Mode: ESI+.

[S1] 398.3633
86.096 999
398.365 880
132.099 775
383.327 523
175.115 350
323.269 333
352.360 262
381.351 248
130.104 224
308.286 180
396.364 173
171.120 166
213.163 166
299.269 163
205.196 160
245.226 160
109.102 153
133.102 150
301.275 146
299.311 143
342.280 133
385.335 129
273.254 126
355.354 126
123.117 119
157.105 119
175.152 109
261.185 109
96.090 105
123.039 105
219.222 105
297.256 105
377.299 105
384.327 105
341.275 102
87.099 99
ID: Low-mass fragments fit 123.117 C9H15+, 86.096 C5H12N+. Often a marker: 86.096 (leucine or isoleucine immonium); isomers are possible. No formula scored well. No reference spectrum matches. Retention 451 s.

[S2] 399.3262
399.326 999 precursor
137.059 160 C8H9O2+
95.085 74 C7H11+
247.240 60 C18H31+
81.068 60
93.069 58 C7H9+
163.145 55
135.115 51 C10H15+
109.100 48
109.062 39
83.083 38
191.106 37 C12H15O2+
248.243 36
107.085 35 C8H11+
173.097 32
135.081 29
121.100 28 C9H13+
121.065 27 C8H9O+
147.078 27
91.056 26
157.103 26
275.237 25
276.238 25
149.130 23
145.099 23
147.117 23 C11H15+
159.115 23 C12H15+
171.118 21
381.310 20
177.088 20
131.085 19 C10H11+
191.177 19 C14H23+
119.086 17
165.089 16
164.155 16
117.064 16
ID: Best ion formula, uncertain: C27H43O2+. Retention 455 s.
Structure candidates, most likely first: 0.07 CC(CCCC(C)(C)O)C1CCC2C3CC=C4CC(=O)C=CC4(C)C3CCC12C as [M+H]+ | 0.05 Calcitriol, C=C1C(=CC=C2CCCC3(C)C2CCC3C(C)CCCC(C)(C)O)CC(O)CC1O as [M+H-H2O]+ | 0.05 Secalciferol, C=C1CCC(O)CC1=CC=C1CCCC2(C)C1CCC2C(C)CCC(O)C(C)(C)O as [M+H-H2O]+ | 0.05 CC(C)CCCC(C)C1CCC2C3CCC4=CC(=O)C(=O)CC4(C)C3CCC12C as [M+H]+ | 0.04 CC(C)CCCC(C)C1CCC2C3CCC45OC4C(=O)C=CC5(C)C3CCC12C as [M+H]+ | 0.74 not listed

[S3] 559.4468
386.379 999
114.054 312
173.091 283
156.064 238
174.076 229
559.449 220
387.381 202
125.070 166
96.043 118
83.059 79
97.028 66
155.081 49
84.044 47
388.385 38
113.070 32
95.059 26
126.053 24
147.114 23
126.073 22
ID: Low-mass fragments fit 114.054 C5H8NO2+, 83.059 C4H7N2+. No formula scored well. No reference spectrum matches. Retention 456 s.

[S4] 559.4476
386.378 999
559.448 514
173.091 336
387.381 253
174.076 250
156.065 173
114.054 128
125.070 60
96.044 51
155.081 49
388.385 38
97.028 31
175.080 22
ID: Low-mass fragments fit 156.065 C7H10NO3+, 114.054 C5H8NO2+. No formula scored well. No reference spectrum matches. Retention 457 s.

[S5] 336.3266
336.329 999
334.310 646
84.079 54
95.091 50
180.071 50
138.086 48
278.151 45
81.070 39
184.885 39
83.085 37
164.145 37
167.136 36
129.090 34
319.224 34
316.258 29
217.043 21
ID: Low-mass fragments fit 83.085 C6H11+. Ranked ion formulas (unconfirmed): C22H42NO+ (score 0.26, explains 28%). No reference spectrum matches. Retention 458 s.

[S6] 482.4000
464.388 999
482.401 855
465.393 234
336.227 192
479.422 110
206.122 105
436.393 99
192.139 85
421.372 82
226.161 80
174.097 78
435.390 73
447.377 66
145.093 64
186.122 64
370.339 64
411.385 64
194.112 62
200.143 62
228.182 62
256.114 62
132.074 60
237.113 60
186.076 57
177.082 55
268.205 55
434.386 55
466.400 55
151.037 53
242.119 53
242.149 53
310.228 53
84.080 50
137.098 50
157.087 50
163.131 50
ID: Losses from the precursor: H2O to 464.388. Ranked ion formulas (unconfirmed): C32H52NO2+ (score 0.87, explains 35%). If right, neutral C32H51NO2, [M+H]+. Under C32H52NO2+: main product ions: 464.388 C32H50NO+, 436.393 C31H50N+, 268.205 C19H26N+, 200.143 C14H18N+, 84.080 C5H10N+. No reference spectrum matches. Retention 458 s.

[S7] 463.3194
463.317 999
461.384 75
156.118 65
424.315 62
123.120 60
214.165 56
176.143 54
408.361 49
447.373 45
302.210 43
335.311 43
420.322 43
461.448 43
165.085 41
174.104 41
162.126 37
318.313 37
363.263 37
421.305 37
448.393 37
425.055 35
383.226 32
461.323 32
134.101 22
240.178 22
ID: Best ion formula, uncertain: C29H44NaO3+. Another ion of the same compound would help confirm this. Retention 459 s.

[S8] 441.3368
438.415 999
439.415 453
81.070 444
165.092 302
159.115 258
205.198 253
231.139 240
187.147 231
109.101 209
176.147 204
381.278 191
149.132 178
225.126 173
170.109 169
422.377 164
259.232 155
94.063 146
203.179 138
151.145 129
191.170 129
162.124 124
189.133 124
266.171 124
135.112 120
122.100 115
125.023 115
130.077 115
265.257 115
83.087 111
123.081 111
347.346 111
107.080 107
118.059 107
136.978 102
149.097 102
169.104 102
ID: Best ion formula, uncertain: C29H45O3+. A better scan would help confirm this. Retention 459 s.

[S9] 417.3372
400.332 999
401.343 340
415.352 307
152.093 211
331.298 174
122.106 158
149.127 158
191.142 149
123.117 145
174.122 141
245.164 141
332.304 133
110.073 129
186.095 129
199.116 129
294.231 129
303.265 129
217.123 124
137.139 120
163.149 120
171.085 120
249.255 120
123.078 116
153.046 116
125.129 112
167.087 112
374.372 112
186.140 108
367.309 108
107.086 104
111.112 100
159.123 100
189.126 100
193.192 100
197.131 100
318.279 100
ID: Best ion formula, uncertain: C27H45O3+. A better scan would help confirm this. Retention 465 s.

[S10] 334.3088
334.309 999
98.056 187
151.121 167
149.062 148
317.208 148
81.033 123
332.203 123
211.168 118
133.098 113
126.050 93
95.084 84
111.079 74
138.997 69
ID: Best ion formula, uncertain: C22H40NO+. A better scan would help confirm this. Retention 466 s.

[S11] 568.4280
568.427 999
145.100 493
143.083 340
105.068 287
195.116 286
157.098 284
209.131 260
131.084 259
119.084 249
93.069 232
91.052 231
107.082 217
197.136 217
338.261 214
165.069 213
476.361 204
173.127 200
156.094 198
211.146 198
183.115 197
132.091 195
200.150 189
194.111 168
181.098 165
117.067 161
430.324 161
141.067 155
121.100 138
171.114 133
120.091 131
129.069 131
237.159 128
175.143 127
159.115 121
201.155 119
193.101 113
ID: Low-mass fragments fit 159.115 C12H15+, 145.100 C11H13+, 131.084 C10H11+, 129.069 C10H9+, 121.100 C9H13+, 119.084 C9H11+, 105.068 C8H9+, 93.069 C7H9+. No formula scored well. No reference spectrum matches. Retention 467 s.

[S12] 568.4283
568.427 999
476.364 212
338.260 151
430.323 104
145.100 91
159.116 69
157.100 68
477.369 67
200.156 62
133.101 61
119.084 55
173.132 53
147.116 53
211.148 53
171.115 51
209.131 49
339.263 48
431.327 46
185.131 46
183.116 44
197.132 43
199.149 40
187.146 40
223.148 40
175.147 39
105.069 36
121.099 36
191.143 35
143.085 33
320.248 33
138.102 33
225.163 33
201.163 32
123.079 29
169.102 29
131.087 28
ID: Low-mass fragments fit 173.132 C13H17+, 171.115 C13H15+, 159.116 C12H15+, 157.100 C12H13+, 147.116 C11H15+, 145.100 C11H13+, 143.085 C11H11+, 133.101 C10H13+, 119.084 C9H11+, 105.069 C8H9+. No formula scored well. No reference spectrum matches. Retention 468 s.

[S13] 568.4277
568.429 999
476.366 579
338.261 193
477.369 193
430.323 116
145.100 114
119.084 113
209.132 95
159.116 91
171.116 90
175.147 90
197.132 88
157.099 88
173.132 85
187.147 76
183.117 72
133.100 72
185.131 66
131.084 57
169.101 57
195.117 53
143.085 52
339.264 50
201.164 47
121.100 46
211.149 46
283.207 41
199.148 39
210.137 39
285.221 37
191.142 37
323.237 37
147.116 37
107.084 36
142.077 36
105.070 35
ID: Low-mass fragments fit 173.132 C13H17+, 171.116 C13H15+, 169.101 C13H13+, 159.116 C12H15+, 147.116 C11H15+, 145.100 C11H13+, 143.085 C11H11+, 133.100 C10H13+, 131.084 C10H11+, 121.100 C9H13+, 119.084 C9H11+, 107.084 C8H11+, 105.070 C8H9+. No formula scored well. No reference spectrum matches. Retention 469 s.

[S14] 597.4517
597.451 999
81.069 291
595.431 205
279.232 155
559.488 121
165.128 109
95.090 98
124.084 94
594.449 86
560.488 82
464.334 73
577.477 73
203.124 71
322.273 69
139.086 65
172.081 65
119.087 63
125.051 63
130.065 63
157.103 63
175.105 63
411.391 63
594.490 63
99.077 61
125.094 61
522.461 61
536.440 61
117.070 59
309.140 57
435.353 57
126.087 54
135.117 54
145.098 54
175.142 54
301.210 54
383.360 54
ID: Best ion formula, uncertain: C38H61O5+. A better scan would help confirm this. Retention 471 s.

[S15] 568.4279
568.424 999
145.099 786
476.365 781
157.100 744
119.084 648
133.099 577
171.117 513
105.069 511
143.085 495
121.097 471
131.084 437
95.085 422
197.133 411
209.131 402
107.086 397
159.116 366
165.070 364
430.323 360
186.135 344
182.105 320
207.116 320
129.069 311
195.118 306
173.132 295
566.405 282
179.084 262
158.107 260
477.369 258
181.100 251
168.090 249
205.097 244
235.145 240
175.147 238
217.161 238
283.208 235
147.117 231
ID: Low-mass fragments fit 173.132 C13H17+, 159.116 C12H15+, 157.100 C12H13+, 143.085 C11H11+, 131.084 C10H11+, 129.069 C10H9+, 119.084 C9H11+, 105.069 C8H9+, 95.085 C7H11+. No formula scored well. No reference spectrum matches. Retention 472 s.

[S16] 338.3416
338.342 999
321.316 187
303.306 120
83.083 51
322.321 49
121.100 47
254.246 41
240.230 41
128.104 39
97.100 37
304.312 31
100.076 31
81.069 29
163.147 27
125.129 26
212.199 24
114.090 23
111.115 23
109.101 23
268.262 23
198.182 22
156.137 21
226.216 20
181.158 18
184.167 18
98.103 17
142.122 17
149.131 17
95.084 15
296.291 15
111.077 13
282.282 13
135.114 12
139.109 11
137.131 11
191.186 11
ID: Low-mass fragments fit 142.122 C8H16NO+, 137.131 C10H17+, 121.100 C9H13+, 109.101 C8H13+, 100.076 C5H10NO+, 97.100 C7H13+, 81.069 C6H9+. No formula scored well. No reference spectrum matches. Retention 473 s.

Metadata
Organism: Homo sapiens
Instrument: maXis
Study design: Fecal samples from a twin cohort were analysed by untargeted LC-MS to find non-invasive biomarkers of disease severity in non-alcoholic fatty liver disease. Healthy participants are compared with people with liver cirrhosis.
Material: feces
Method: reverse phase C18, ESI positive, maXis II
Clinical group: healthy
Extract: methanol-water (1:1)
Dataset: twin study
MassIVE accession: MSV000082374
